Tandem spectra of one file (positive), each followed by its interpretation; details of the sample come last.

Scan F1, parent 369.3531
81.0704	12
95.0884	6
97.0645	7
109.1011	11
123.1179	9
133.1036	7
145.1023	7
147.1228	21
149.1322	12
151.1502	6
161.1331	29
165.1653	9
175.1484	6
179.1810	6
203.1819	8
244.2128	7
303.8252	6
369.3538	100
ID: The ion is C27H45+. A better scan would help confirm this. Observed at 13.3 min.

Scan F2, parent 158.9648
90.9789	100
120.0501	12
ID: Reads as salt cluster ion (C2H2O4Na3+). A better scan would help confirm this. Observed at 13.9 min.

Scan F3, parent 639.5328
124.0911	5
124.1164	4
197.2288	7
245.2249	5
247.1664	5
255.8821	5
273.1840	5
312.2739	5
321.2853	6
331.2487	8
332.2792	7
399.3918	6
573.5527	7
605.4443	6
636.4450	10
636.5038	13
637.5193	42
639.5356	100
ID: Not annotated. Observed at 13.9 min.

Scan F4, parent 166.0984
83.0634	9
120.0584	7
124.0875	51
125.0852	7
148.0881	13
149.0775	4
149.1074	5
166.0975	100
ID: Neutral losses: H2O to 148.0881, C2H2O to 124.0875. Low-mass fragments fit 124.0875 C6H10N3+. Observed at 14.1 min.

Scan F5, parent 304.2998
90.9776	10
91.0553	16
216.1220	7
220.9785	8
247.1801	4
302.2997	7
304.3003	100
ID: The ion is C21H38N+. Observed at 14.2 min.

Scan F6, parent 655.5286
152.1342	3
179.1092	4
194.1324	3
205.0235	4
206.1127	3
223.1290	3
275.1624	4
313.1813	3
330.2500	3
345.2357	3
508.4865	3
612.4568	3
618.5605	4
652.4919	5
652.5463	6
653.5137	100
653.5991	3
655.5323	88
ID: Best ion formula, uncertain: C40H72NaO5+. A better scan would help confirm this. Observed at 14.3 min.

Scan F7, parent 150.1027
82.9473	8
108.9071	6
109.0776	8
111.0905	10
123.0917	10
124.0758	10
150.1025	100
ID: Neutral losses: HCN to 123.0917. Best ion formula, uncertain: C8H12N3+. A better scan would help confirm this. Observed at 14.6 min.

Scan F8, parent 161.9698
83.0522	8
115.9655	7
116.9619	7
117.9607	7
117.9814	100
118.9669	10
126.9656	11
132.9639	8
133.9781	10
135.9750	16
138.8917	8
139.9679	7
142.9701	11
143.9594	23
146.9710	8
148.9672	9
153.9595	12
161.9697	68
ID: Reads as inorganic or metal-containing ion. Observed at 14.7 min.

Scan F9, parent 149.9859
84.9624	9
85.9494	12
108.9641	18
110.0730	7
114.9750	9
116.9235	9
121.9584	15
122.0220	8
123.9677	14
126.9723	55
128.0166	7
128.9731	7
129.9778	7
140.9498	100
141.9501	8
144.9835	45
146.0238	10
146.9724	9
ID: Reads as inorganic or metal-containing ion. Observed at 14.9 min.

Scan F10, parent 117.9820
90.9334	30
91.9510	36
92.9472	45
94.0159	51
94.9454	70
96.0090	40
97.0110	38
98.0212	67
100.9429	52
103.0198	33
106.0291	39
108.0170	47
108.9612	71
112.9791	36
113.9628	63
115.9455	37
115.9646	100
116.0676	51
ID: Reads as inorganic or metal-containing ion. Observed at 15.0 min.

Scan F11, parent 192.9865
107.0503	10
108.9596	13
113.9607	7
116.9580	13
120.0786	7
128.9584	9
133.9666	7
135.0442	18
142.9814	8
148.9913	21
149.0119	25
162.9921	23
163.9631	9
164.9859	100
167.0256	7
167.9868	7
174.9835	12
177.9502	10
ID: Reads as inorganic or metal-containing ion. Observed at 15.0 min.

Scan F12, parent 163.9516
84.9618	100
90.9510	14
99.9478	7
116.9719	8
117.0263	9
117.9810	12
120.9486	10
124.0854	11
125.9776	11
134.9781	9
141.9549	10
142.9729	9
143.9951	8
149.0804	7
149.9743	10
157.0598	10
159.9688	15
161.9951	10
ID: Reads as inorganic or metal-containing ion. Observed at 15.0 min.

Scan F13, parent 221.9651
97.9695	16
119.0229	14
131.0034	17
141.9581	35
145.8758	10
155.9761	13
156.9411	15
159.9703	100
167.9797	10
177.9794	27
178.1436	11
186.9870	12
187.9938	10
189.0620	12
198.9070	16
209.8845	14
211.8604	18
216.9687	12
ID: Reads as inorganic or metal-containing ion. Observed at 15.0 min.

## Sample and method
Organism or sample type: Mus musculus
MS platform: maXis
Preparation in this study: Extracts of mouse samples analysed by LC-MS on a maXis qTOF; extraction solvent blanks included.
Genotype: wild type
Model: STAM
Dataset: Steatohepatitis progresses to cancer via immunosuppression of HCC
